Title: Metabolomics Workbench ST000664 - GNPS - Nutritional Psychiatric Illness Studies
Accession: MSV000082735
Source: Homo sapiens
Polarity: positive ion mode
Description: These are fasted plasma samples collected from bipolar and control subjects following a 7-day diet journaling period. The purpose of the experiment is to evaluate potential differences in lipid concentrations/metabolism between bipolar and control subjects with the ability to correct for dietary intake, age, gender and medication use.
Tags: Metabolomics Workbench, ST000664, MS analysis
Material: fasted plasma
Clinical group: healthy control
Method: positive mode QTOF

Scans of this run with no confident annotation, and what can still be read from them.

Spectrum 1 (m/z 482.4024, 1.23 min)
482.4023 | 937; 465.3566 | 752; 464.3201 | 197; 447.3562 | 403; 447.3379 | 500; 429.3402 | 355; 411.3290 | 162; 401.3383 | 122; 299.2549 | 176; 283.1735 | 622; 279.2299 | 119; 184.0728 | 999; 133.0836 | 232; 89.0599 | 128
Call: Low-mass fragments fit 89.0599 C4H9O2+.

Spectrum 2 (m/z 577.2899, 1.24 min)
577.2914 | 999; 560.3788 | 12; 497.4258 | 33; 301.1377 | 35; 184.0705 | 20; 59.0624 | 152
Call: Ion formula probably C29H47NaO8P+. This ion alone may not settle the call.

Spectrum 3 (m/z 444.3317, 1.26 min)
444.3329 | 999 [C24H46NO6+ (precursor)]; 427.3079 | 720 [C24H43O6+ (NH3 lost)]; 399.2508 | 253; 363.3340 | 41; 315.1792 | 518 [C16H27O6+ (C8H19N lost)]; 299.1638 | 78; 277.2157 | 83; 233.1907 | 54 [C16H25O+]; 209.1171 | 57 [C12H17O3+]; 199.0732 | 44; 165.0889 | 60; 133.0856 | 59; 121.0656 | 41 [C8H9O+]; 89.0612 | 37
Call: Tentatively CC(C)(C)CC(C)(C)c1ccc(OCCOCCOCCOCCOCCO)cc1 (C24H42O6, [M+NH4]+). Class: Benzene and substituted derivatives. A better scan would help confirm this.
Ranked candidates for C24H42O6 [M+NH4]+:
- CC(C)(C)CC(C)(C)c1ccc(OCCOCCOCCOCCOCCO)cc1 (70%)
- CCCCCC(C)(C)c1ccc(OCCOCCOCCOCCOCCO)cc1 (3%)
- something else (27%)

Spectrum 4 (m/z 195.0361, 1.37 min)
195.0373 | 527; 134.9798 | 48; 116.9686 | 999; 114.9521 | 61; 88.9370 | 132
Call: Reads as inorganic or metal-containing ion.

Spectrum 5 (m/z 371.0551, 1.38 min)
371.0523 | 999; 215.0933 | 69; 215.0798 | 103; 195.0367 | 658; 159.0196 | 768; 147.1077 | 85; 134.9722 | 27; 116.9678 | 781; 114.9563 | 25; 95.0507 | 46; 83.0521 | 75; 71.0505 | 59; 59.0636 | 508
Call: Reads as metal adduct ion. A better scan would help confirm this.

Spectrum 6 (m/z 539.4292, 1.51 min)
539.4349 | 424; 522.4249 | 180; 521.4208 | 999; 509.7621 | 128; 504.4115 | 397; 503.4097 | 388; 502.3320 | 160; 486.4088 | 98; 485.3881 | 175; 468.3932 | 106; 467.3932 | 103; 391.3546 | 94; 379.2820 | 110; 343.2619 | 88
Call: Losses from the precursor: H2O to 521.4208, 2 H2O to 503.4097.

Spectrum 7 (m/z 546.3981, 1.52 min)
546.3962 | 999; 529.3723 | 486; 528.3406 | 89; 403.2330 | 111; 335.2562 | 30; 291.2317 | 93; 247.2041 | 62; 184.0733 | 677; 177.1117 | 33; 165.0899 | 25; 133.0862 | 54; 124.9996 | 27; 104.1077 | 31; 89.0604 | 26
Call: Losses from the precursor: NH3 to 529.3723. Low-mass fragments fit 133.0862 C6H13O3+.

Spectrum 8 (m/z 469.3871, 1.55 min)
469.3887 | 999 [C28H53O5+ (precursor)]; 452.3591 | 50; 451.3757 | 153; 433.3679 | 890 [C28H49O3+ (2 H2O lost)]; 415.3570 | 869 [C28H47O2+ (3 H2O lost)]; 405.3717 | 87 [C27H49O2+ (CH2O2 + H2O lost)]; 397.3444 | 145; 367.3565 | 165 [C24H47O2+ (C4H6O3 lost)]; 367.1784 | 38; 349.3443 | 83; 349.1659 | 98; 309.2436 | 57 [C19H33O3+ (C9H20O2 lost)]; 291.2321 | 204; 249.2212 | 43 [C17H29O+]
Call: Ion C28H53O5+, likely [M+H]+ of C28H52O5; structure open.

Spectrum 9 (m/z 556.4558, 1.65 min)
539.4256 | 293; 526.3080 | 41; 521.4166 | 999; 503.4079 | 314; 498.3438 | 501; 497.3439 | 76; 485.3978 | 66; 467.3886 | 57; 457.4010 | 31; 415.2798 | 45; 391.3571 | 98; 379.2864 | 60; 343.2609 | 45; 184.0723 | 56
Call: Ion formula probably C32H62NO6+. This ion alone may not settle the call.

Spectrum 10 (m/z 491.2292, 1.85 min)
491.2337 | 253 [C23H41O7P2+ (precursor)]; 435.1693 | 999 [C19H33O7P2+ (C4H8 lost)]; 417.1639 | 41; 379.1057 | 143 [C15H25O7P2+ (C8H16 lost)]; 229.0032 | 452 [C5H11O6P2+]; 183.0416 | 209; 165.0313 | 146 [C5H10O4P+]; 147.0221 | 43; 117.0102 | 36
Call: Ion formula probably C23H41O7P2+. Class: Benzene and substituted derivatives.

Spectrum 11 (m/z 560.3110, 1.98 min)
560.3092 | 999 [C26H52KNO7P+ (precursor)]; 543.4270 | 7; 504.1383 | 6; 501.2367 | 195 [C23H43KO7P+ (C3H9N lost)]; 500.1534 | 6; 478.2098 | 13; 436.1792 | 8; 366.1373 | 47; 318.2796 | 7; 299.2632 | 8; 283.2468 | 22; 282.2415 | 6; 281.2454 | 16; 104.1077 | 25 [C5H14NO+]
Call: Tentatively the lipid LPC 18:1 (C26H52NO7P, [M+K]+). A better scan would help confirm this.

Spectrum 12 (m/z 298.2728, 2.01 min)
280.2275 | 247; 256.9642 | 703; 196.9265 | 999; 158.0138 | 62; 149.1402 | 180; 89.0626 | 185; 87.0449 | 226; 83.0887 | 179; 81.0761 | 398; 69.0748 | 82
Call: Low-mass fragments fit 87.0449 C4H7O2+.

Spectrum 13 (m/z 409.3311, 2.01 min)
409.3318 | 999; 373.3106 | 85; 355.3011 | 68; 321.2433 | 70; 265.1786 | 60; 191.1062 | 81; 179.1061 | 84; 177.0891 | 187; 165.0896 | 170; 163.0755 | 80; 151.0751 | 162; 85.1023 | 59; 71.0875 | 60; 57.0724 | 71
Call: Ion formula probably C25H45O4+. A better scan would help confirm this.

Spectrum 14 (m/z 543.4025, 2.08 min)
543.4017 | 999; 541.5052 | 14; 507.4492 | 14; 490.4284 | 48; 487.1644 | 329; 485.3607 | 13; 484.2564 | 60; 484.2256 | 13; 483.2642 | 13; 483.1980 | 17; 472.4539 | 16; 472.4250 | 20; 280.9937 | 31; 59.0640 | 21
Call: Ion formula probably C32H56NaO5+. This ion alone may not settle the call.

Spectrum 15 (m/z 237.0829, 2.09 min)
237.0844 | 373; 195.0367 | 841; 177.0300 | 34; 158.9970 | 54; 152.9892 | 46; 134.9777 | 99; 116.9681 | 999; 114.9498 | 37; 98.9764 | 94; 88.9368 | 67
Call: Probably not a sample metabolite as such: calcium adduct ion, CaC8H21O3S+.

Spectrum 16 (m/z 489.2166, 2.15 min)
489.2159 | 573 [C23H39O7P2+ (precursor)]; 433.1523 | 739 [C19H31O7P2+ (C4H8 lost)]; 377.0900 | 999 [C15H23O7P2+ (C8H16 lost)]; 321.0286 | 420 [C11H15O7P2+ (C12H24 lost)]; 241.0616 | 34; 175.0142 | 40; 147.0207 | 147 [C5H8O3P+]
Call: Ion formula probably C23H39O7P2+. This ion alone may not settle the call.

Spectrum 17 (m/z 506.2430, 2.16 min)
506.2409 | 206 [C23H42NO7P2+ (precursor)]; 489.2156 | 869 [C23H39O7P2+ (NH3 lost)]; 433.1535 | 934 [C19H31O7P2+ (C4H11N lost)]; 377.0914 | 999 [C15H23O7P2+ (C8H19N lost)]; 335.1772 | 97 [C19H28O3P+ (C4H14NO4P lost)]; 321.0284 | 405 [C11H15O7P2+ (C12H27N lost)]; 279.1151 | 49 [C15H20O3P+]; 271.2065 | 32; 223.0520 | 39; 147.0202 | 102 [C5H8O3P+]
Call: Ion C23H42NO7P2+, likely [M+NH4]+ of C23H38O7P2; structure open.
Ranked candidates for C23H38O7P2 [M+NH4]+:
- CC(C)(C)c1cc(C(C)(C)C)c(OP2OCC3(CO2)COP(=O)(O)OC3)c(C(C)(C)C)c1 (in silico) (18%)
- something else (82%)

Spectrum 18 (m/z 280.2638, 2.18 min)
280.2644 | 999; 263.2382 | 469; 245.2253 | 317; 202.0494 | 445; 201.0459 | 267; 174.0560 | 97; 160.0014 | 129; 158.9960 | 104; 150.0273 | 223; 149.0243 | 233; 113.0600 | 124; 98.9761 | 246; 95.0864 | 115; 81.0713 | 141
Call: Ion formula probably C18H34NO+.

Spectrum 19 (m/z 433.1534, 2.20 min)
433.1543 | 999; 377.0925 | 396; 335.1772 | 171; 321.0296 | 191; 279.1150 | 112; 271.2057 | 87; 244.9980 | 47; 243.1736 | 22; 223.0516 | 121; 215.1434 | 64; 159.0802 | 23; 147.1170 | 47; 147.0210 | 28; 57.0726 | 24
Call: Losses from the precursor: C4H8 to 377.0925, H3PO4 to 335.1772. Low-mass fragments fit 147.1170 C11H15+.

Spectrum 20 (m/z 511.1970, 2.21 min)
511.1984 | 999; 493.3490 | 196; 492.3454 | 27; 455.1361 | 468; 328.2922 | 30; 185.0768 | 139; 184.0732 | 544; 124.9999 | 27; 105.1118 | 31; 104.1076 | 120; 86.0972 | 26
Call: Losses from the precursor: C4H8 to 455.1361. Low-mass fragments fit 104.1076 C5H14NO+.

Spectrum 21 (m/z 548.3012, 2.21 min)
531.2742 | 999 [C33H39O6+ (NH3 lost)]; 489.2268 | 94 [C30H33O6+ (C3H9N lost)]; 433.1563 | 120; 411.1812 | 52 [C24H27O6+ (C9H15N lost)]; 397.2019 | 108 [C24H29O5+ (C9H13NO lost)]; 377.0919 | 83; 321.0281 | 42; 263.1270 | 104 [C15H19O4+]; 184.0743 | 109; 133.0653 | 60 [C9H9O+]; 119.0862 | 330 [C9H11+]; 104.1077 | 40; 60.0662 | 43; 59.0630 | 373
Call: Ion C33H42NO6+, likely [M+NH4]+ of C33H38O6; structure open.

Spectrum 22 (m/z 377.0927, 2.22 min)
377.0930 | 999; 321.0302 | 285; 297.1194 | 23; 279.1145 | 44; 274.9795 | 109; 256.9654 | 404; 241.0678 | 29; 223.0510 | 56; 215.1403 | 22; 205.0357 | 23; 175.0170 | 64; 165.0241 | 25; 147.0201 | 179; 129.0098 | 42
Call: Probably not a sample metabolite as such: iron adduct ion, FeC17H23NO5+.

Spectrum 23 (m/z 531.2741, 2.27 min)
531.2756 | 999 [C33H39O6+ (precursor)]; 490.2374 | 21; 473.3578 | 20; 472.2910 | 215; 471.2990 | 41; 411.1762 | 76; 397.2130 | 53; 397.1956 | 99 [C31H25+ (C2H14O6 lost)]; 307.1168 | 49 [C16H19O6+]; 289.1342 | 27; 263.1369 | 69; 243.0999 | 24; 133.0663 | 57; 119.0860 | 504 [C9H11+]
Call: Ion formula probably C33H39O6+. This ion alone may not settle the call.

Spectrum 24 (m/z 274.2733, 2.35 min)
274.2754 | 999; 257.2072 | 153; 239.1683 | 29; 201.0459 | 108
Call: Composition C16H36NO2+; not identified further.

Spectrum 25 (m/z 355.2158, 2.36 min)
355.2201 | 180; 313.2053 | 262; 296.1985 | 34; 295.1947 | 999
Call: Losses from the precursor: C2H2O to 313.2053, C2H4O2 to 295.1947.

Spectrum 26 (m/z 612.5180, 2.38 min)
612.5208 | 183 [C36H70NO6+ (precursor)]; 595.4891 | 706; 577.4844 | 999 [C36H65O5+ (H2O + NH3 lost)]; 559.4707 | 619 [C36H63O4+ (2 H2O + NH3 lost)]; 541.4618 | 74 [C36H61O3+ (H9NO3 lost)]; 435.3475 | 187; 421.3697 | 47 [C27H49O3+ (C9H21NO3 lost)]; 405.3721 | 147 [C27H49O2+]; 391.3557 | 144 [C26H47O2+]; 375.3589 | 66; 315.2533 | 55 [C18H35O4+]; 297.2421 | 41 [C18H33O3+]; 279.2333 | 164 [C18H31O2+]; 185.1158 | 44
Call: Ion C36H70NO6+, likely [M+NH4]+ of C36H66O6; structure open.

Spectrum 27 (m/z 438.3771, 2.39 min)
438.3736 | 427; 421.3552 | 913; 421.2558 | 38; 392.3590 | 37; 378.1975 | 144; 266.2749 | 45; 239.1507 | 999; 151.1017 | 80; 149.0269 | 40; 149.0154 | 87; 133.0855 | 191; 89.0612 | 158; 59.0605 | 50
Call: Composition C23H52NO6+; not identified further. A better scan would help confirm this.

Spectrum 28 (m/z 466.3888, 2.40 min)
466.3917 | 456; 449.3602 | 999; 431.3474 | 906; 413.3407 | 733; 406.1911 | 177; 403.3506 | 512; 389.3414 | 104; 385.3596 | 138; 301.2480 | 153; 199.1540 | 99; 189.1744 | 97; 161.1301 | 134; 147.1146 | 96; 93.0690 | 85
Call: Composition C28H52NO4+; not identified further. A better scan would help confirm this.

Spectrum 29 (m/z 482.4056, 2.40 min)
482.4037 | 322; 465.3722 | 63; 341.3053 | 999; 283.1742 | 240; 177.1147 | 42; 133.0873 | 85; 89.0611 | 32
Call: Ion formula probably C25H56NO7+. A better scan would help confirm this. Much of the strong signal is not assigned to this ion.
